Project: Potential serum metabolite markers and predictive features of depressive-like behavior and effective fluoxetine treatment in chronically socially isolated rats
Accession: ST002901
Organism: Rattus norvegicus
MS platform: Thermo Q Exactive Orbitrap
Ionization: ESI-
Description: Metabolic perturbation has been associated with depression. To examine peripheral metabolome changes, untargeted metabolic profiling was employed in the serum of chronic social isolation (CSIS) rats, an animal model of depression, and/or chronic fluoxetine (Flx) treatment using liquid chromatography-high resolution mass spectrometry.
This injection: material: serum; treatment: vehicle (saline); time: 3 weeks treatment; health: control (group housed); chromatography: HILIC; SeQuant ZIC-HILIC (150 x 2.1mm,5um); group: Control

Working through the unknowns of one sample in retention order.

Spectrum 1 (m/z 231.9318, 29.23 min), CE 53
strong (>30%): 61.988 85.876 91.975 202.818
Likely inorganic or metal-containing ion. (p = 0.65)

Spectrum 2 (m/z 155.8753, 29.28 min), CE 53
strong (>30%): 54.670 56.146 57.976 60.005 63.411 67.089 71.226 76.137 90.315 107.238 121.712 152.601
Likely inorganic or metal-containing ion. This scan alone may not settle the call. (p = 0.78)

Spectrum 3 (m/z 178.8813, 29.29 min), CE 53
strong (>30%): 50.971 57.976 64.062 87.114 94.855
Likely inorganic or metal-containing ion. (p = 0.65) The spectrum may be mixed.

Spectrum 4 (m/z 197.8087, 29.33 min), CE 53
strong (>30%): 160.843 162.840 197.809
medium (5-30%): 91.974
Likely inorganic or metal-containing ion. This scan alone may not settle the call. (p = 0.78)

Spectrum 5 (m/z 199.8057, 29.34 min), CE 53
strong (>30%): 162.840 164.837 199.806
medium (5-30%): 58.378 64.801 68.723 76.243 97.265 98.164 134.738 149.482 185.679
Likely inorganic or metal-containing ion. This scan alone may not settle the call. (p = 0.78)

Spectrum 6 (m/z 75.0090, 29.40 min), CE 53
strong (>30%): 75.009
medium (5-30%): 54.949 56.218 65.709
Composition C2H3O3-; not identified further. This scan alone may not settle the call.

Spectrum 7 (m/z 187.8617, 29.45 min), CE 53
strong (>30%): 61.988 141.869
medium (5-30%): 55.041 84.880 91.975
Likely inorganic or metal-containing ion. This scan alone may not settle the call. (p = 0.78)

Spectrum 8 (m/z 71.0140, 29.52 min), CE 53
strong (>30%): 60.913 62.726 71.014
Ion formula probably C3H3O2-. Another ion of the same compound would help confirm this.

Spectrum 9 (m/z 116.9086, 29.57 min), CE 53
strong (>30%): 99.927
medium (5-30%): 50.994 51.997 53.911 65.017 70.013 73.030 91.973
Likely inorganic or metal-containing ion. This scan alone may not settle the call. (p = 0.78) The spectrum may be mixed.

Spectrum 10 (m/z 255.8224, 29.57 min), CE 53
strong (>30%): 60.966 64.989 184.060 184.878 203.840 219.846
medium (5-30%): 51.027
Likely inorganic or metal-containing ion. (p = 0.65)

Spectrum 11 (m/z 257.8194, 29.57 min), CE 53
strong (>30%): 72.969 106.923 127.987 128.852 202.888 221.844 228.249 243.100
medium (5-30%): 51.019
Likely inorganic or metal-containing ion. (p = 0.65)

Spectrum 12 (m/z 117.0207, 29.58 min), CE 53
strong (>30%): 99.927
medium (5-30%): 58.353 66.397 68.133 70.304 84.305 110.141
Likely inorganic or metal-containing ion. This scan alone may not settle the call. (p = 0.78) The spectrum may be mixed.

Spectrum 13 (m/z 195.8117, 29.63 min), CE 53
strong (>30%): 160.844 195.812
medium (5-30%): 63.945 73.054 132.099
Likely inorganic or metal-containing ion. (p = 0.65)

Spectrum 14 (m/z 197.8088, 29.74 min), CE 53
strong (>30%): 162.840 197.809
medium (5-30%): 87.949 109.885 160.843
Likely inorganic or metal-containing ion. (p = 0.80)

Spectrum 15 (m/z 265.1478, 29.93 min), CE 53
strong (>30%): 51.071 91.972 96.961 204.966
Ion formula probably C12H25O4S-.

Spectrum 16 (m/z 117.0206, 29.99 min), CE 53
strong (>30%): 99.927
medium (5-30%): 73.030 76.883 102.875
Likely inorganic or metal-containing ion. (p = 0.65) The spectrum may be mixed.

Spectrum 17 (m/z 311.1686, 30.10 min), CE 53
strong (>30%): 119.052 183.012 [C8H7O3S-] 256.984 311.169 [C17H27O3S- precursor]
Likely C11-LAS, CCCCCCC(CCCC)c1ccc(S(=O)(=O)O)cc1 or a close isomer (C17H28O3S, [M-H]-). (p = 0.81).
Candidates for C17H28O3S [M-H]-, with the chance of each: C11-LAS, CCCCCCC(CCCC)c1ccc(S(=O)(=O)O)cc1 (28%); 4-undecan-3-ylbenzenesulfonic acid, CCCCCCCCC(CC)c1ccc(S(=O)(=O)O)cc1 (14%); something else (58%)

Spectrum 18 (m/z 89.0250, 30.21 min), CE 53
strong (>30%): 89.025 [C3H5O3- precursor]
weak (<5%): 69.071 71.014 [C3H3O2- (loss of H2O)] 72.993 [C2HO3- (loss of CH4)] 87.009
C3H5O3-; most likely C3H6O3 as [M-H]-. No structure assigned. (p = 0.83).
Candidates for C3H6O3 [M-H]-, with the chance of each: Lactic acid, CC(O)C(=O)O (17%); 1,1-dihydroxypropan-2-one, CC(=O)C(O)O (8%); Dihydroxyacetone, O=C(CO)CO (6%); prop-2-ene-1,1,2-triol, C=C(O)C(O)O (5%); 3,3-dihydroxypropanal, O=CCC(O)O (4%); something else (60%)

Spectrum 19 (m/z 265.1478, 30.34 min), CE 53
strong (>30%): 96.961 [HO4S-] 265.148 [C12H25O4S- precursor]
medium (5-30%): 51.079 79.958 152.865
C12H25O4S-; most likely C12H26O4S as [M-H]-. No structure assigned. (p = 0.77).
Candidates for C12H26O4S [M-H]-, with the chance of each: Dodecyl sulfate, CCCCCCCCCCCCOS(=O)(=O)O (30%); 7-methylundecyl hydrogen sulfate, CCCCC(C)CCCCCCOS(=O)(=O)O (5%); 10-methylundecyl hydrogen sulfate, CC(C)CCCCCCCCCOS(=O)(=O)O (4%); 5-methylundecyl hydrogen sulfate, CCCCCCC(C)CCCCOS(=O)(=O)O (4%); 9-methylundecyl hydrogen sulfate, CCC(C)CCCCCCCCOS(=O)(=O)O (4%); something else (53%)
